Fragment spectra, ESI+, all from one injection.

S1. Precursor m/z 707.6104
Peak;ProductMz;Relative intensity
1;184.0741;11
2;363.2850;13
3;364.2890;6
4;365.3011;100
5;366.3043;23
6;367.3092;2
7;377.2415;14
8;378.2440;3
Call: Ion formula C42H84NaO6+; adduct and structure open. This scan alone may not settle the call. It comes off at 527 s.

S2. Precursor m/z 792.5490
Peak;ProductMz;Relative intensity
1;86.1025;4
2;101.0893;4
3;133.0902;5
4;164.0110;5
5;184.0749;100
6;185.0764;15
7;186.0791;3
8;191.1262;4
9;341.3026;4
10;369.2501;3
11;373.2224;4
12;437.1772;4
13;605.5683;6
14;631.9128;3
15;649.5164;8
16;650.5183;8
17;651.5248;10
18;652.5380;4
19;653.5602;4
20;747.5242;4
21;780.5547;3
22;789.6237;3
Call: Ion formula C45H79NO8P+; adduct and structure open. This scan alone may not settle the call. It comes off at 552 s.

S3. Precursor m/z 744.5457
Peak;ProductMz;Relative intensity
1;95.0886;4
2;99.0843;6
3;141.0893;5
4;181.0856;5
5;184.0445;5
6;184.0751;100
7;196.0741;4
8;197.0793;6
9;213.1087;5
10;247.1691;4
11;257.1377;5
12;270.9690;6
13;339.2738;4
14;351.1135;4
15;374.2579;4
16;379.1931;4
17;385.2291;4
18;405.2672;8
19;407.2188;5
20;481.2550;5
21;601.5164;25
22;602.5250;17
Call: Ion C41H79NO8P+, likely [M+H]+ of C41H78NO8P; structure open. Class: Glycerophospholipids. This scan alone may not settle the call. Estimated probability 0.91. It comes off at 558 s.
Fragment ions: m/z 181.0856 C10H13O3+ | m/z 196.0741 C6H15NO4P+ | m/z 407.2188 C19H36O7P+

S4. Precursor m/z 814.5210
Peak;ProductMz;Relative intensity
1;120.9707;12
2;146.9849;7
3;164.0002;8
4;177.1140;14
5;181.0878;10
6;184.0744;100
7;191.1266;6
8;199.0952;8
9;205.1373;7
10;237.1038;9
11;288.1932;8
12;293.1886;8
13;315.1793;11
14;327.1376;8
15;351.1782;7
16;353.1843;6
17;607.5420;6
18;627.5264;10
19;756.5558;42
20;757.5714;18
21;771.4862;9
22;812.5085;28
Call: Tentative composition C47H75NO8P+. The selected precursor is its M+2 isotope peak. It comes off at 591 s.

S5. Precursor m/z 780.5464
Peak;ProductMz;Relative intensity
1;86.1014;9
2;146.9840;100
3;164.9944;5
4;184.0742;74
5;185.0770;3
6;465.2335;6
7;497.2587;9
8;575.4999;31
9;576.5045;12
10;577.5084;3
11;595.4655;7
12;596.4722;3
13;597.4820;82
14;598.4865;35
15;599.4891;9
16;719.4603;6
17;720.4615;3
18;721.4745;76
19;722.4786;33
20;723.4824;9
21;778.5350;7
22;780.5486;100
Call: Tentatively the lipid PC 34:2 (C42H80NO8P, [M+Na]+). Estimated probability 0.60. It comes off at 531 s.
Fragment ions: m/z 146.9840 C4H4O4P+ | m/z 780.5486 C42H80NNaO8P+ precursor

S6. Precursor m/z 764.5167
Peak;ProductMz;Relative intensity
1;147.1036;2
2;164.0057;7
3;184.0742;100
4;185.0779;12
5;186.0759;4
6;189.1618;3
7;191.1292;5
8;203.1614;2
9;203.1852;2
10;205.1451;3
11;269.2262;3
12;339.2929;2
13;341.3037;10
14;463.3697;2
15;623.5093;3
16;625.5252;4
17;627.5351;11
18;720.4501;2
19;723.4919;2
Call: Ion formula C43H75NO8P+; adduct and structure open. Class: Glycerophospholipids. This scan alone may not settle the call. Estimated probability 0.97. It comes off at 556 s.
Fragment ions: m/z 627.5351 C41H71O4+

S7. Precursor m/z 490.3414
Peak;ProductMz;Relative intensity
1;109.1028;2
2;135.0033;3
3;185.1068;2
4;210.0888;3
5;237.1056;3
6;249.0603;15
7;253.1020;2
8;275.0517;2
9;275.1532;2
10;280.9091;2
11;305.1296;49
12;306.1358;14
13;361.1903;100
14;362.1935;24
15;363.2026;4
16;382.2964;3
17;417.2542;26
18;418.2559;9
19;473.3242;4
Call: Tentative composition C29H49NO3P+. This scan alone may not settle the call. It comes off at 574 s.

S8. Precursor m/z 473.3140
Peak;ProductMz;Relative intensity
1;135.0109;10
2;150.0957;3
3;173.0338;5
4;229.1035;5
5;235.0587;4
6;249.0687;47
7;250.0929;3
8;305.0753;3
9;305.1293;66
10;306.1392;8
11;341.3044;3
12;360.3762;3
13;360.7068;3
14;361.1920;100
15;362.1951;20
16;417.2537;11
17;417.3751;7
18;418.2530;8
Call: Ion C29H46O3P+, likely [M+H]+ of C29H45O3P; structure open. It comes off at 574 s.

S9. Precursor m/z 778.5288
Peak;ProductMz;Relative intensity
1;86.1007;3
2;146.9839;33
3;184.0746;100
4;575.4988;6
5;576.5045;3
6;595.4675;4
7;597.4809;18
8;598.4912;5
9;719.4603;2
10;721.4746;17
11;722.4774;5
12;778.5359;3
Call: Ion C44H77NO8P+, likely [M+H]+ of C44H76NO8P; structure open. Class: Glycerophospholipids. Estimated probability 0.90. It comes off at 523 s.
Fragment ions: m/z 146.9839 C4H4O4P+ | m/z 778.5359 C44H77NO8P+ precursor

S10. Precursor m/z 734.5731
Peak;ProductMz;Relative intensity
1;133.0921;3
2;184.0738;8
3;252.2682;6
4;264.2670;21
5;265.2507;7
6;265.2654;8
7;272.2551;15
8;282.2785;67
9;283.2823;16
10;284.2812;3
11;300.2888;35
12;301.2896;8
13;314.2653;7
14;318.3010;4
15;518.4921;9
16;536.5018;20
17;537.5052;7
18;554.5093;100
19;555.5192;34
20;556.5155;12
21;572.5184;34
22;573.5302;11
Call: Ion formula C40H80NO10+; adduct and structure open. It comes off at 589 s.

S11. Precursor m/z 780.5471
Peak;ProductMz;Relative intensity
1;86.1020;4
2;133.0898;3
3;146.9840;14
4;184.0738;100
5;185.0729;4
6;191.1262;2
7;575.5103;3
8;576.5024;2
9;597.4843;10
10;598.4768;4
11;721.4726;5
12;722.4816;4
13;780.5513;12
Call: Tentative composition C42H80NNaO8P+. Class: Glycerophospholipids. Estimated probability 0.62. It comes off at 588 s.
Fragment ions: m/z 146.9840 C4H4O4P+ | m/z 780.5513 C42H80NNaO8P+ precursor

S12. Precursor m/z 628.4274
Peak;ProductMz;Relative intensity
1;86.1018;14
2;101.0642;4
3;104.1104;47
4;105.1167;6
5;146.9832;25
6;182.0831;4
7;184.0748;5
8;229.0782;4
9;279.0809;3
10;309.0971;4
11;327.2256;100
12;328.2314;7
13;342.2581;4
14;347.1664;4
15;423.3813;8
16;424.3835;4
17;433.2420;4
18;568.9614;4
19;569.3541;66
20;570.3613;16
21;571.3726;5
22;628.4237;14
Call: Ion formula C32H64NNaO7P+; adduct and structure open. It comes off at 533 s.

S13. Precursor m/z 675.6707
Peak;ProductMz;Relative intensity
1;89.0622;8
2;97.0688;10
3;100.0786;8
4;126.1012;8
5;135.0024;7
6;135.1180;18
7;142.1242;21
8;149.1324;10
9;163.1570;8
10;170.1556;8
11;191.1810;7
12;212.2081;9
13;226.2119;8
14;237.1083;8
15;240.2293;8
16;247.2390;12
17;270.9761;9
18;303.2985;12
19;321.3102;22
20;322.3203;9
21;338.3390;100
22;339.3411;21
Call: Ion formula C44H87N2O2+; adduct and structure open. This scan alone may not settle the call. It comes off at 582 s.

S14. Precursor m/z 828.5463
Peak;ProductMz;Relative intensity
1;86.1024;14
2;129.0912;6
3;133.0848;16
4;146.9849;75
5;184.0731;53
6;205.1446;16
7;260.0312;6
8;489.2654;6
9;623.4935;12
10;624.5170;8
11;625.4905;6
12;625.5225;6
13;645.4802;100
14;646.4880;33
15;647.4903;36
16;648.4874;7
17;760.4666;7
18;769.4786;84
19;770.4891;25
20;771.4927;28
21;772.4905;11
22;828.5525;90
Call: Tentatively the lipid PC 40:9 (C48H78NO8P, [M+H]+). Estimated probability 0.56. It comes off at 563 s.
Fragment ions: m/z 129.0912 C7H13O2+ | m/z 146.9849 C4H4O4P+ | m/z 205.1446 C10H21O4+ | m/z 623.4935 C40H65NO4+• | m/z 770.4891 C45H71O8P+• | m/z 772.4905 C44H71NO8P+ loss of C4H8 | m/z 828.5525 C48H79NO8P+ precursor

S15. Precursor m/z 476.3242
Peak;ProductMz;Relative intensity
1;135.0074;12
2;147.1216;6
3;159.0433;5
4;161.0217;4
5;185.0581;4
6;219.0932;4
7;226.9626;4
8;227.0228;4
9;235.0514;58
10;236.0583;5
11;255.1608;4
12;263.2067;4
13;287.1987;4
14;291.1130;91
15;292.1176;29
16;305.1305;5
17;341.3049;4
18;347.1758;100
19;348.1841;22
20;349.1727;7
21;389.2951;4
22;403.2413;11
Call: Ion formula C28H47NO3P+; adduct and structure open. This scan alone may not settle the call. It comes off at 579 s.

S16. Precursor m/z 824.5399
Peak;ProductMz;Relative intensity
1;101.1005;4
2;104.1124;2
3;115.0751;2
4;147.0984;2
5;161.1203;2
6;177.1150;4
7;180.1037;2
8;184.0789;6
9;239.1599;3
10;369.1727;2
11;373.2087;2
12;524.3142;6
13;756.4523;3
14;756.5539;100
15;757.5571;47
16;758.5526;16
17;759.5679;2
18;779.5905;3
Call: Tentative composition C45H79NO10P+. This scan alone may not settle the call. Estimated probability 0.72. It comes off at 589 s.
Fragment ions: m/z 524.3142 C28H47NO6P+

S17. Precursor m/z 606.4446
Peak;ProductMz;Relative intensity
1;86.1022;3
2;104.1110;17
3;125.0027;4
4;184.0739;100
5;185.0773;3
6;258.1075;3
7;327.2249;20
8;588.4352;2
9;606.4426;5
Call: Tentatively the lipid LPC 24:1 (C32H64NO7P, [M+H]+). Estimated probability 0.58. It comes off at 534 s.

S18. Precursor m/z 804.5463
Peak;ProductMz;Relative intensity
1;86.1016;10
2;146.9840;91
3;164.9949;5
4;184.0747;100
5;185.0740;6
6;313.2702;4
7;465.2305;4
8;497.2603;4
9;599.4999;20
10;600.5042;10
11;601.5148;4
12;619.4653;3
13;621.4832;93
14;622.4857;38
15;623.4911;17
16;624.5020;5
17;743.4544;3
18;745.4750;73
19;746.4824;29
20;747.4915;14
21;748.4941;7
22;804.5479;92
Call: Ion formula C44H80NNaO8P+; adduct and structure open. It comes off at 533 s.

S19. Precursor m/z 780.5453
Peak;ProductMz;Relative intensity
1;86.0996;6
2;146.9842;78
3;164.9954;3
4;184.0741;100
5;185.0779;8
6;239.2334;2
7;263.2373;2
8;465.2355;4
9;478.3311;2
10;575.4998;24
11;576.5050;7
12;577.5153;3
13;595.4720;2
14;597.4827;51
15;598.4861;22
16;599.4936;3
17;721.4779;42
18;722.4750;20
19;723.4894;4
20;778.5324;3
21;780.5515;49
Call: Tentative composition C42H80NNaO8P+. Class: Glycerophospholipids. Estimated probability 0.62. It comes off at 563 s.
Fragment ions: m/z 146.9842 C4H4O4P+ | m/z 721.4779 C39H71NaO8P+ loss of C3H9N | m/z 722.4750 C38H70NNaO8P+ loss of C4H10 | m/z 780.5515 C42H80NNaO8P+ precursor

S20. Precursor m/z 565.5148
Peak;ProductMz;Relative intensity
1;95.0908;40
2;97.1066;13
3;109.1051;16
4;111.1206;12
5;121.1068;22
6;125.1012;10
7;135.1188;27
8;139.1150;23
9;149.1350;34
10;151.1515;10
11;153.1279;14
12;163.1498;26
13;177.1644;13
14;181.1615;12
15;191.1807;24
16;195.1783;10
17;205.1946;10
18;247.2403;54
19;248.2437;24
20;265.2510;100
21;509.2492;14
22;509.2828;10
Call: Ion formula C36H69O4+; adduct and structure open. This scan alone may not settle the call. Much of the strong signal is not assigned to this ion. It comes off at 530 s.

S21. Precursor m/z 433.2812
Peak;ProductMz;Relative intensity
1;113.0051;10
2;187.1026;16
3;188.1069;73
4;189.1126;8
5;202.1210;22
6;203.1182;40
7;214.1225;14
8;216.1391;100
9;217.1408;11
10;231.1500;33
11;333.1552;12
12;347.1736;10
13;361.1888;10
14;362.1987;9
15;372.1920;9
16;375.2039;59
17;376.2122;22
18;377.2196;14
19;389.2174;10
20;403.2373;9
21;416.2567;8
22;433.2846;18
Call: Likely CCOc1ccc2c(c1)C(C)=CC(C)(C)N2c1cc(OCC)cc2c1NC(C)(C)C=C2C (C28H36N2O2, [M+H]+). Class: Quinolines and derivatives. This scan alone may not settle the call. Estimated probability 0.75. It comes off at 544 s.
Fragment ions: m/z 188.1069 C12H14NO+ | m/z 203.1182 C12H15N2O+ | m/z 214.1225 C14H16NO+ | m/z 216.1391 C14H18NO+ | m/z 231.1500 C14H19N2O+ | m/z 433.2846 C28H37N2O2+ precursor
Possible structures for C28H36N2O2 [M+H]+ (probability): 0.75 CCOc1ccc2c(c1)C(C)=CC(C)(C)N2c1cc(OCC)cc2c1NC(C)(C)C=C2C | 0.25 other

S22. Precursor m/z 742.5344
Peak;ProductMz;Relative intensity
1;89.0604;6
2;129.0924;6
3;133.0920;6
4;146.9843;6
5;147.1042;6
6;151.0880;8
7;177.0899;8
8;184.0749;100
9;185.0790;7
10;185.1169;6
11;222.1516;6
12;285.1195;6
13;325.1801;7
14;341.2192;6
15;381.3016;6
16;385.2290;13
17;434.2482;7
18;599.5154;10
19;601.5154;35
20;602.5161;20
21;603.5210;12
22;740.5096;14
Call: Tentative composition C41H77NO8P+. This scan alone may not settle the call. It comes off at 548 s.

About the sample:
Organism: Mus musculus
Acquired on: maXis 4G
Preparation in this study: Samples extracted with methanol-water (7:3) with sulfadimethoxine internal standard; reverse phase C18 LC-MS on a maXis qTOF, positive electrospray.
Sample: treatment: PLT bile acid gavage; material: colon; extract: methanol-water (7:3)
Dataset: Bile acids gavage experiment
